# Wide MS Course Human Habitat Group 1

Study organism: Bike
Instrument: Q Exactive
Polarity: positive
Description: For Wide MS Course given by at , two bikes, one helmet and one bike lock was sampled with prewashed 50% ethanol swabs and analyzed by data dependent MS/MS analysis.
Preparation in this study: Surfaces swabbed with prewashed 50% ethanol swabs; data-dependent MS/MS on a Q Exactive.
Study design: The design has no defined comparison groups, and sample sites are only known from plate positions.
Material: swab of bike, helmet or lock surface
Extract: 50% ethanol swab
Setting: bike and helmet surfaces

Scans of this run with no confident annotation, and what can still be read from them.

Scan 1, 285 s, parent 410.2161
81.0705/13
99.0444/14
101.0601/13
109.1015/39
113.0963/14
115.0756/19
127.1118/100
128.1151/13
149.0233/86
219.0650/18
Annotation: Small ions: 127.1118 C8H15O+, 115.0756 C6H11O2+, 113.0963 C7H13O+, 109.1015 C8H13+, 101.0601 C5H9O2+, 99.0444 C5H7O2+, 81.0705 C6H9+. Tentative formulas, best first: C21H32NO7+, score 0.43.

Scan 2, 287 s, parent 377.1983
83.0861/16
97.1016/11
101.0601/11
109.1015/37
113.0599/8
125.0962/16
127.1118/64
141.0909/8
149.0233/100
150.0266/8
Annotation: Small ions: 141.0909 C8H13O2+, 127.1118 C8H15O+, 113.0599 C6H9O2+, 109.1015 C8H13+, 101.0601 C5H9O2+, 97.1016 C7H13+, 83.0861 C6H11+. Tentative formulas, best first: C20H30N2O3P+, score 0.32.

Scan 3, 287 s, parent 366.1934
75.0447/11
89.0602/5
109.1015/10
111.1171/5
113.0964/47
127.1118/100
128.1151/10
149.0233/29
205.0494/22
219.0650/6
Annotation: Small ions: 127.1118 C8H15O+, 113.0964 C7H13O+, 111.1171 C8H15+, 109.1015 C8H13+, 89.0602 C4H9O2+, 75.0447 C3H7O2+.

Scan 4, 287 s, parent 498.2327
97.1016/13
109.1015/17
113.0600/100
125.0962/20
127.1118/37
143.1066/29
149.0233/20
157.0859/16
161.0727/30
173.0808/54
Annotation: Small ions: 157.0859 C8H13O3+, 143.1066 C8H15O2+, 127.1118 C8H15O+, 113.0600 C6H9O2+, 109.1015 C8H13+, 97.1016 C7H13+.

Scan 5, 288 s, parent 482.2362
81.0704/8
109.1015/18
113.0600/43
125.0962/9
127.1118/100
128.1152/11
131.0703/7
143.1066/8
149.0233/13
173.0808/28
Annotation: Best ion formula, uncertain: C24H36NO9+. (p = 0.61).
Peaks: 173.0808 = C8H13O4+ | 143.1066 = C8H15O2+ | 131.0703 = C6H11O3+ | 127.1118 = C8H15O+ | 113.0600 = C6H9O2+ | 109.1015 = C8H13+ | 81.0704 = C6H9+

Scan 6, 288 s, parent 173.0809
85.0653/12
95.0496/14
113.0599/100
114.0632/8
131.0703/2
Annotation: Ion C8H13O4+, likely [M+H]+ of C8H12O4; structure open. (p = 0.84).
Peaks: 113.0599 = C6H9O2+ (C2H4O2 lost) | 95.0496 = C6H7O+ (C2H6O3 lost) | 85.0653 = C5H9O+ (C3H4O3 lost)

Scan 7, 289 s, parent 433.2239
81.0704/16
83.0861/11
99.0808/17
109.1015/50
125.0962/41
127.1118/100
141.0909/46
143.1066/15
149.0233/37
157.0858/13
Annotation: Small ions: 157.0858 C8H13O3+, 143.1066 C8H15O2+, 141.0909 C8H13O2+, 127.1118 C8H15O+, 109.1015 C8H13+, 99.0808 C6H11O+, 83.0861 C6H11+, 81.0704 C6H9+. Tentative formulas, best first: C24H33O7+, score 0.21.

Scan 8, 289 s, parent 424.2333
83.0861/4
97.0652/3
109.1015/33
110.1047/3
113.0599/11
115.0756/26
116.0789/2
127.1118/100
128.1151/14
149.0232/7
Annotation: Best ion formula, uncertain: C22H34NO7+. (p = 0.65).
Peaks: 127.1118 = C8H15O+ | 115.0756 = C6H11O2+ | 113.0599 = C6H9O2+ | 109.1015 = C8H13+ | 83.0861 = C6H11+

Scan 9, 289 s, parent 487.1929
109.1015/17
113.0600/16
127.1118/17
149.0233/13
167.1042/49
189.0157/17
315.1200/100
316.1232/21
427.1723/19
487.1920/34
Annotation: Precursor loses C2H4O2 to 427.1723. Small ions: 127.1118 C8H15O+, 113.0600 C6H9O2+, 109.1015 C8H13+.

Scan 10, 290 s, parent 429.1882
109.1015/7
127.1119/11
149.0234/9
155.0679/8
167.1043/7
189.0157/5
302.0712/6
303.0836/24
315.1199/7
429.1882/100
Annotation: Best ion formula, uncertain: C22H30NaO7+. This ion alone may not settle the call. (p = 0.76).
Peaks: 429.1882 = C22H30NaO7+ (precursor) | 315.1199 = C16H20NaO5+ | 303.0836 = C14H16NaO6+ | 189.0157 = C8H6NaO4+ | 167.1043 = C8H16NaO2+ | 155.0679 = C6H12NaO3+ | 127.1119 = C8H15O+ | 109.1015 = C8H13+

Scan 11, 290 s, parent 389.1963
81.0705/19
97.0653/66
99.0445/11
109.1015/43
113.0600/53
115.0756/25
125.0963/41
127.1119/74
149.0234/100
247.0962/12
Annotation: Best ion formula, uncertain: C22H29O6+. This ion alone may not settle the call. (p = 0.75).
Peaks: 247.0962 = C14H15O4+ | 127.1119 = C8H15O+ | 115.0756 = C6H11O2+ | 113.0600 = C6H9O2+ | 109.1015 = C8H13+ | 99.0445 = C5H7O2+ | 97.0653 = C6H9O+ | 81.0705 = C6H9+

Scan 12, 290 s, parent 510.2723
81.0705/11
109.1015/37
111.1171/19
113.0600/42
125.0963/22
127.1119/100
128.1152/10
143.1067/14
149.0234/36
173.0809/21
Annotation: Small ions: 143.1067 C8H15O2+, 127.1119 C8H15O+, 113.0600 C6H9O2+, 111.1171 C8H15+, 109.1015 C8H13+, 81.0705 C6H9+. Tentative formulas, best first: C23H44NO9S+, score 0.18.

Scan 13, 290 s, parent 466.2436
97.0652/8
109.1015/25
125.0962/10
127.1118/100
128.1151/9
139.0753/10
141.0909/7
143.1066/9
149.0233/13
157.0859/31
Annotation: Best ion formula, uncertain: C24H36NO8+. This ion alone may not settle the call. (p = 0.85).
Peaks: 157.0859 = C8H13O3+ | 143.1066 = C8H15O2+ | 141.0909 = C8H13O2+ | 139.0753 = C8H11O2+ | 127.1118 = C8H15O+ | 109.1015 = C8H13+ | 97.0652 = C6H9O+

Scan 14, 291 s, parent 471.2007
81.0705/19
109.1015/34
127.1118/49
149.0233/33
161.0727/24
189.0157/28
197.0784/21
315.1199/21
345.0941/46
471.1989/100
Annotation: Small ions: 127.1118 C8H15O+, 109.1015 C8H13+, 81.0705 C6H9+.

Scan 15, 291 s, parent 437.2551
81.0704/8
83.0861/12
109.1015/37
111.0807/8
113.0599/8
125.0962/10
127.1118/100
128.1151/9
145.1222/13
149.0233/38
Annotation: Small ions: 145.1222 C8H17O2+, 127.1118 C8H15O+, 113.0599 C6H9O2+, 111.0807 C7H11O+, 109.1015 C8H13+, 83.0861 C6H11+, 81.0704 C6H9+. Tentative formulas, best first: C25H33N4O3+, score 0.47; C24H37O7+, score 0.10.

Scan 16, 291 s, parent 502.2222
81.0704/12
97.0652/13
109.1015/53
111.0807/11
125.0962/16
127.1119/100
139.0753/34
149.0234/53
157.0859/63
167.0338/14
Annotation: Tentative formulas, best first: C30H32NO6+, score 0.68. The first would be C30H31NO6 as [M+H]+. If C30H32NO6+: fragment formulas: 167.0338 C8H7O4+, 157.0859 C8H13O3+, 139.0753 C8H11O2+, 127.1119 C8H15O+, 111.0807 C7H11O+, 109.1015 C8H13+, 97.0652 C6H9O+, 81.0704 C6H9+.

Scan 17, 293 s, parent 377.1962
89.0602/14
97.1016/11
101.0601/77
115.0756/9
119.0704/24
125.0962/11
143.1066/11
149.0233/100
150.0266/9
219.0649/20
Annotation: Best ion formula, uncertain: C21H29O6+. The call may need more than this one scan. (p = 0.65).
Peaks: 219.0649 = C12H11O4+ | 143.1066 = C8H15O2+ | 119.0704 = C5H11O3+ | 115.0756 = C6H11O2+ | 101.0601 = C5H9O2+ | 97.1016 = C7H13+

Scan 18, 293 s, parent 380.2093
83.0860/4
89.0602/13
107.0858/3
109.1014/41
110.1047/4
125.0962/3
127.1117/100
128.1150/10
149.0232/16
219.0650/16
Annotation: Ion C20H30NO6+, likely [M+NH4]+ of C20H26O6; structure open. Class: Benzene and substituted derivatives. (p = 0.88).
Peaks: 219.0650 = C12H11O4+ | 127.1117 = C8H15O+ | 109.1014 = C8H13+ | 89.0602 = C4H9O2+ | 83.0860 = C6H11+

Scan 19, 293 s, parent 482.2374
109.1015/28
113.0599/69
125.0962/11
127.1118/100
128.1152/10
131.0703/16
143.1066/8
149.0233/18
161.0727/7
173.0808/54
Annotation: Best ion formula, uncertain: C24H36NO9+. (p = 0.61).
Peaks: 173.0808 = C8H13O4+ | 143.1066 = C8H15O2+ | 131.0703 = C6H11O3+ | 127.1118 = C8H15O+ | 113.0599 = C6H9O2+ | 109.1015 = C8H13+

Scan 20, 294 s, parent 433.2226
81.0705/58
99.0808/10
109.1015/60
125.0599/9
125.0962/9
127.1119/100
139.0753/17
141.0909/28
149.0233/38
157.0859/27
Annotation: Tentative formulas, best first: C24H33O7+, score 0.74. The first would be C24H32O7 as [M+H]+. If C24H33O7+: assigned ions: 157.0859 C8H13O3+, 141.0909 C8H13O2+, 139.0753 C8H11O2+, 127.1119 C8H15O+, 125.0599 C7H9O2+, 109.1015 C8H13+, 99.0808 C6H11O+, 81.0705 C6H9+.

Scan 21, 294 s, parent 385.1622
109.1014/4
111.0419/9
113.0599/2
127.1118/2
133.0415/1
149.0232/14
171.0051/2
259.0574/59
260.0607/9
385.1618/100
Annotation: Ion C20H26NaO6+, likely [M+Na]+ of C20H26O6; structure open. (p = 0.77).
Peaks: 385.1618 = C20H26NaO6+ (precursor) | 259.0574 = C12H12NaO5+ | 111.0419 = C4H8NaO2+ | 109.1014 = C8H13+

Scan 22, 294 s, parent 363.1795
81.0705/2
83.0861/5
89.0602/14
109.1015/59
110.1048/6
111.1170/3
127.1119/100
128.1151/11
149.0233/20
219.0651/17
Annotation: Ion C20H27O6+, likely [M+H]+ of C20H26O6; structure open. Class: Benzene and substituted derivatives. (p = 0.75).
Peaks: 219.0651 = C12H11O4+ | 127.1119 = C8H15O+ | 109.1015 = C8H13+ | 89.0602 = C4H9O2+ | 83.0861 = C6H11+

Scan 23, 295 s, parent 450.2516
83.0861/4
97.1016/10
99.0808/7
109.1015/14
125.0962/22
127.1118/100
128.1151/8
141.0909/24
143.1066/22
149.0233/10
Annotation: Small ions: 143.1066 C8H15O2+, 141.0909 C8H13O2+, 127.1118 C8H15O+, 109.1015 C8H13+, 99.0808 C6H11O+, 97.1016 C7H13+. Tentative formulas, best first: C21H40NO7S+, score 0.31.

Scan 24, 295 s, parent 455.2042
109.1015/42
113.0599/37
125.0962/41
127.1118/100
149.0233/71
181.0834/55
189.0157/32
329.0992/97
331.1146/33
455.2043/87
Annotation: Best ion formula, uncertain: C24H32NaO7+. (p = 0.65).
Peaks: 455.2043 = C24H32NaO7+ (precursor) | 331.1146 = C16H20NaO6+ | 329.0992 = C16H18NaO6+ | 189.0157 = C8H6NaO4+ | 181.0834 = C8H14NaO3+ | 127.1118 = C8H15O+ | 113.0599 = C6H9O2+ | 109.1015 = C8H13+

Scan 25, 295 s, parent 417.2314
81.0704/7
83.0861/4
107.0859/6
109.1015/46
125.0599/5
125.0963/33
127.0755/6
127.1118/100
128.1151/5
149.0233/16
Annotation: Small ions: 127.1118 C8H15O+, 127.0755 C7H11O2+, 109.1015 C8H13+, 107.0859 C8H11+, 81.0704 C6H9+. Tentative formulas, best first: C21H37O6S+, score 0.09; C17H37O11+, score 0.08.

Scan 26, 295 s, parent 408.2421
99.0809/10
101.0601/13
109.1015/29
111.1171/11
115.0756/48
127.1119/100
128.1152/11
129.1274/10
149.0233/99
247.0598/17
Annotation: Small ions: 129.1274 C8H17O+, 127.1119 C8H15O+, 115.0756 C6H11O2+, 111.1171 C8H15+, 109.1015 C8H13+, 101.0601 C5H9O2+, 99.0809 C6H11O+. Tentative formulas, best first: C19H38NO6S+, score 0.27.

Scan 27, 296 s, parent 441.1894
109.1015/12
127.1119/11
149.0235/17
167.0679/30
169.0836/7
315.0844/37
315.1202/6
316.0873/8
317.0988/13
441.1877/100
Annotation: Best ion formula, uncertain: C23H30NaO7+. (p = 0.65).
Peaks: 441.1877 = C23H30NaO7+ (precursor) | 317.0988 = C15H18NaO6+ | 315.1202 = C16H20NaO5+ | 315.0844 = C15H16NaO6+ | 169.0836 = C7H14NaO3+ | 167.0679 = C7H12NaO3+ | 127.1119 = C8H15O+ | 109.1015 = C8H13+

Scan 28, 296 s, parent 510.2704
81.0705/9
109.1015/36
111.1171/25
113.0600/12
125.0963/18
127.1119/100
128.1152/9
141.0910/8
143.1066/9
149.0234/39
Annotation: Tentative formulas, best first: C26H40NO9+, score 0.71. If C26H40NO9+: fragments: 143.1066 C8H15O2+, 141.0910 C8H13O2+, 127.1119 C8H15O+, 113.0600 C6H9O2+, 111.1171 C8H15+, 109.1015 C8H13+, 81.0705 C6H9+.

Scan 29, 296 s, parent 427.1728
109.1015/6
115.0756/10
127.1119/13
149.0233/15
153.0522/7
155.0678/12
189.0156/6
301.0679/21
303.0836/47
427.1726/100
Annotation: Small ions: 127.1119 C8H15O+, 115.0756 C6H11O2+, 109.1015 C8H13+. Tentative formulas, best first: C22H28NaO7+, score 0.16.

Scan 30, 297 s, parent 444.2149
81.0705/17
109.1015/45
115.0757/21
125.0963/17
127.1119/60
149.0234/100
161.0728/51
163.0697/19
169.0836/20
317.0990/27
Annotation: Small ions: 127.1119 C8H15O+, 115.0757 C6H11O2+, 109.1015 C8H13+, 81.0705 C6H9+.
